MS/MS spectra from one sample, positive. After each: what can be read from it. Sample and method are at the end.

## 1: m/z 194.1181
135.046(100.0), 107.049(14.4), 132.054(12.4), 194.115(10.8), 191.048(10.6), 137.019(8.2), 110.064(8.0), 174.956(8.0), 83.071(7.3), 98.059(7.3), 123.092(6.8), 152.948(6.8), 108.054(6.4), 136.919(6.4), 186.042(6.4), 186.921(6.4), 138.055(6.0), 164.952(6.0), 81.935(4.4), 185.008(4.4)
Ion formula probably C11H16NO2+. Much of the strong signal is not assigned to this ion. RT 3.8 min.

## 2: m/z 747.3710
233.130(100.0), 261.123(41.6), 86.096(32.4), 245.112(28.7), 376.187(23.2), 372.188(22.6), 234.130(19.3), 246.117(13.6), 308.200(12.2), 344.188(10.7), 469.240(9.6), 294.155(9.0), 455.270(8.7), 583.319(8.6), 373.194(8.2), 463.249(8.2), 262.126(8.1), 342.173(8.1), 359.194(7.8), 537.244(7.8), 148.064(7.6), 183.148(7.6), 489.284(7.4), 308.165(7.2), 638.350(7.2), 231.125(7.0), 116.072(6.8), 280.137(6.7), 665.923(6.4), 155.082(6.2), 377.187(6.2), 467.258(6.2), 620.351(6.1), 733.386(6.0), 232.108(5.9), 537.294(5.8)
Ion C39H51N6O9+, likely [M+H]+ of C39H50N6O9; structure open. A better scan would help confirm this. RT 3.5 min.
Peak assignments: 86.096 = C5H12N+ | 155.082 = C7H11N2O2+ | 183.148 = C10H19N2O+ | 231.125 = C12H15N4O+ | 232.108 = C12H14N3O2+ | 245.112 = C10H17N2O5+ | 261.123 = C14H17N2O3+ | 308.165 = C20H22NO2+ | 372.188 = C15H26N5O6+ | 376.187 = C19H26N3O5+ | 377.187 = C23H25N2O3+

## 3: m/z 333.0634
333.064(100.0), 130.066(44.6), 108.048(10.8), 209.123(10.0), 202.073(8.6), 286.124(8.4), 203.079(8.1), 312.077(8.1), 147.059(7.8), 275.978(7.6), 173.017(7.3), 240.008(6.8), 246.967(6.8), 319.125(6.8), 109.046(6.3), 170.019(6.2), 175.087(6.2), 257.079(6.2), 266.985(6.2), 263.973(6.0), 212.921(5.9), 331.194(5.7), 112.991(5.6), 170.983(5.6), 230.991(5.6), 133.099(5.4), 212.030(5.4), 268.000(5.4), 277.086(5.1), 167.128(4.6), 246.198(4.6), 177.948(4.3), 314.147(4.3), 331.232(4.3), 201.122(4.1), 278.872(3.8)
Ion formula C12H14N4NaO4S+; adduct and structure open. Another ion of the same compound would help confirm this. RT 3.4 min.

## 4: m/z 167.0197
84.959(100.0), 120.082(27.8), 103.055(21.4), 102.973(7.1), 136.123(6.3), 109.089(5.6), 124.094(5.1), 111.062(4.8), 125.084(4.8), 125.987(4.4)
Reads as inorganic or metal-containing ion. RT 4.2 min.

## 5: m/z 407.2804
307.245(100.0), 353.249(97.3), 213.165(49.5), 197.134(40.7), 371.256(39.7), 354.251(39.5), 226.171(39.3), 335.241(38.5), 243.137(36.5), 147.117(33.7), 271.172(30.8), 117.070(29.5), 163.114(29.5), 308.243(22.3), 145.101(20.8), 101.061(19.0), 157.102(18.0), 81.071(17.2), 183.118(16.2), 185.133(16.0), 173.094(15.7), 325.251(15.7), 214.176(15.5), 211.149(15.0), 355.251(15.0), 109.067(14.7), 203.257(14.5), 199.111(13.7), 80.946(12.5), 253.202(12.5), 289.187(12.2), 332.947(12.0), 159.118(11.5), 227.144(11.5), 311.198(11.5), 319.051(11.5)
Ion C24H39O5+, likely [M+H]+ of C24H38O5; structure open. RT 4.4 min.

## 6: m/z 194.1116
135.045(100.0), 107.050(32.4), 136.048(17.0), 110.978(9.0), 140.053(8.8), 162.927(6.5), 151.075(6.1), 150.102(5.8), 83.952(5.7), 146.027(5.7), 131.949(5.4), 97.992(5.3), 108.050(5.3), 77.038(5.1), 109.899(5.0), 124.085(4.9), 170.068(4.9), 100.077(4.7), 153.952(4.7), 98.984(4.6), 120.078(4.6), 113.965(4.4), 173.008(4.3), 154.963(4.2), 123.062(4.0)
Formula: undetermined. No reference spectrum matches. RT 4.1 min.

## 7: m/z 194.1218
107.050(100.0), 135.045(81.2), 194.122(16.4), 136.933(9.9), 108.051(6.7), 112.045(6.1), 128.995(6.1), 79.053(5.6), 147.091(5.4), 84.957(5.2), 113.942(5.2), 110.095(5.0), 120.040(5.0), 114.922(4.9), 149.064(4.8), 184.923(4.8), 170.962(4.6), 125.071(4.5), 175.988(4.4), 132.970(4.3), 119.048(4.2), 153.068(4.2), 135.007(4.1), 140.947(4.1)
Formula: undetermined. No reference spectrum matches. RT 4.3 min.

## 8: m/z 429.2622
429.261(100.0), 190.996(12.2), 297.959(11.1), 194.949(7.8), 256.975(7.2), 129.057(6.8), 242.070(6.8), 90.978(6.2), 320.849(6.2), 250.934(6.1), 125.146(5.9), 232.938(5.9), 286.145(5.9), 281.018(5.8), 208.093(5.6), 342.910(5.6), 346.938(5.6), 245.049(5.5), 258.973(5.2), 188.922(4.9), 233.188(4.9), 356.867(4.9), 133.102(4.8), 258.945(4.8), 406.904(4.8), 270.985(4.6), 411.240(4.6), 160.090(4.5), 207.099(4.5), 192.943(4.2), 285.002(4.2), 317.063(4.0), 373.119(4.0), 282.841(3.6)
Ion formula C24H38NaO5+; adduct and structure open. A better scan would help confirm this. RT 4.5 min.

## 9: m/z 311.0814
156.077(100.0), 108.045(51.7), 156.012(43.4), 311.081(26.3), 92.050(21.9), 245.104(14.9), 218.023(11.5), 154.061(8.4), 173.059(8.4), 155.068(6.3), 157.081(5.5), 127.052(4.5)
Likely Sulfadimethoxine, COc1cc(NS(=O)(=O)c2ccc(N)cc2)nc(OC)n1 (C12H14N4O4S, [M+H]+). Likely class: Benzene and substituted derivatives. RT 3.4 min.
Peak assignments: 92.050 = C6H6N+ (*c1ccc(N)cc1) | 108.045 = C6H6NO+ | 154.061 = C6H8N3O2+ (*Nc1cc(OC)nc(OC)n1) | 156.012 = C6H6NO2S+ (*S(=O)(=O)c1ccc(N)cc1) | 156.077 = C6H10N3O2+ (*Nc1cc(OC)nc(OC)n1) | 218.023 = C6H8N3O4S+ (*S(=O)(=O)Nc1cc(OC)nc(OC)n1) | 245.104 = C12H13N4O2+ | 311.081 = C12H15N4O4S+ (precursor)
Chance of each structure for C12H14N4O4S [M+H]+: Sulfadimethoxine, COc1cc(NS(=O)(=O)c2ccc(N)cc2)nc(OC)n1 (0.79) | sulphamoprine, COc1cc(OC)nc(NS(=O)(=O)c2ccc(N)cc2)n1 (0.09) | Sulfadoxine, COc1ncnc(NS(=O)(=O)c2ccc(N)cc2)c1OC (0.05) | none of these (0.07)

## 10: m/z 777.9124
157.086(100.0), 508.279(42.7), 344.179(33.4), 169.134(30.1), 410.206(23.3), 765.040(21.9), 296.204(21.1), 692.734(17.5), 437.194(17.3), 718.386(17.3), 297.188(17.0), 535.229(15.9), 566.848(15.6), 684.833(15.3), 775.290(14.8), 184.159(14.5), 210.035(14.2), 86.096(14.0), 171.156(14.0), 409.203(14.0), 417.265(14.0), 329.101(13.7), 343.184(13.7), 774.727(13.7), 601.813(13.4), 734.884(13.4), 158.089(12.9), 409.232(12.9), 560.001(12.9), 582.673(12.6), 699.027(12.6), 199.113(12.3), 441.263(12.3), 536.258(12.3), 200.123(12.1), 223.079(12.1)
Low-mass fragments fit 169.134 C9H17N2O+, 86.096 C5H12N+. Formula: undetermined. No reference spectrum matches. RT 3.8 min.

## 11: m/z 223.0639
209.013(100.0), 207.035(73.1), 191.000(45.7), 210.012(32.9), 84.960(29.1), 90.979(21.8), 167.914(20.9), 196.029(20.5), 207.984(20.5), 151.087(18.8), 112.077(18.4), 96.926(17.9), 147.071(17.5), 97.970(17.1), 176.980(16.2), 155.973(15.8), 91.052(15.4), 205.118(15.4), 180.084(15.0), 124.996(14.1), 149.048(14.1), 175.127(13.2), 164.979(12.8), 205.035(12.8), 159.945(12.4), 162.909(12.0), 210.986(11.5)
Ion formula probably C9H19S3+. A better scan would help confirm this. Much of the strong signal is not assigned to this ion. RT 4.5 min.

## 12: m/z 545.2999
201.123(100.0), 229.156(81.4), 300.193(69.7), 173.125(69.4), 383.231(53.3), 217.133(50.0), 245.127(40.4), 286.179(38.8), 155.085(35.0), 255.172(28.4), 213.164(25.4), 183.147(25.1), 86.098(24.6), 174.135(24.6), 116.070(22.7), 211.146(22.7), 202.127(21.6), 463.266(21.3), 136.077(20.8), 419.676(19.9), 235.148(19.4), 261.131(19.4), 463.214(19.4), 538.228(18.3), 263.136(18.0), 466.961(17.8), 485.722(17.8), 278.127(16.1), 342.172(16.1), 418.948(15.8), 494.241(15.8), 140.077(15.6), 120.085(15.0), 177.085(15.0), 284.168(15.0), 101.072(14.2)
Low-mass fragments fit 155.085 C12H11+, 116.070 C5H10NO2+, 101.072 C4H9N2O+. Formula: undetermined. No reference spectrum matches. RT 3.4 min.

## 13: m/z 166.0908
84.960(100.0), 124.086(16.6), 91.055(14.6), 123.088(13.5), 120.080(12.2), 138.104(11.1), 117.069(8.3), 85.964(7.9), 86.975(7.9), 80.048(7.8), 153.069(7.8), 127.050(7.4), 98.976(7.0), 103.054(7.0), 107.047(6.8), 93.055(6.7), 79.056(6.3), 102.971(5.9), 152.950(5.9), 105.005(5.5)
Formula: undetermined. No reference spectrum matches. RT 4.6 min.

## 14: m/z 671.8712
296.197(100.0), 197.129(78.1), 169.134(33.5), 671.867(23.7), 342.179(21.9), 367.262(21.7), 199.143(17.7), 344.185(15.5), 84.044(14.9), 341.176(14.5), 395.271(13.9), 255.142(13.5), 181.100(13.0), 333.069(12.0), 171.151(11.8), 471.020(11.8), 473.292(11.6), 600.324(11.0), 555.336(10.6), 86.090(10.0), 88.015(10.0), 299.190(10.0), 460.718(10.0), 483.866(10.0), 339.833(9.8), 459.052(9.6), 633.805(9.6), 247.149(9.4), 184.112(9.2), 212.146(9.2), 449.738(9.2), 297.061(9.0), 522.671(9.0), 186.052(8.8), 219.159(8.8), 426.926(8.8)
Low-mass fragments fit 169.134 C9H17N2O+, 84.044 C4H6NO+. Formula: undetermined. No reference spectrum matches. RT 3.4 min.

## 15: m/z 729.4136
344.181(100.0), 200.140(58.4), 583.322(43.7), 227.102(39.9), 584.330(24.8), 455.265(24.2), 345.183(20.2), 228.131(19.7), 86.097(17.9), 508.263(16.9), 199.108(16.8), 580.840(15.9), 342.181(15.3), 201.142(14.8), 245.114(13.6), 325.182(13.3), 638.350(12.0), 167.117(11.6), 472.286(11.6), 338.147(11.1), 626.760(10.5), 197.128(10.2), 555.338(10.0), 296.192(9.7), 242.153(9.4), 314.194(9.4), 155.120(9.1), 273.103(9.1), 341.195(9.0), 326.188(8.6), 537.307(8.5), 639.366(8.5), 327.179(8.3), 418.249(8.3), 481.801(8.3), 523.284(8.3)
Neutral losses: C3H9NO2 to 638.350. Low-mass fragments fit 86.097 C5H12N+. Commonly read as 86.097 (leucine or isoleucine immonium), though other structures fit. Formula: undetermined. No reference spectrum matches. RT 3.7 min.

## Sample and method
Source: Prevotella nigrescens
Mass spectrometer: maXis
Extract: methanol
Medium: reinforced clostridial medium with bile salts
Material: bacterial culture
Time: 72 h anaerobic incubation
Method: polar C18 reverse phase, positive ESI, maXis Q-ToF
Strain: Prevotella nigrescens CC14M
Project: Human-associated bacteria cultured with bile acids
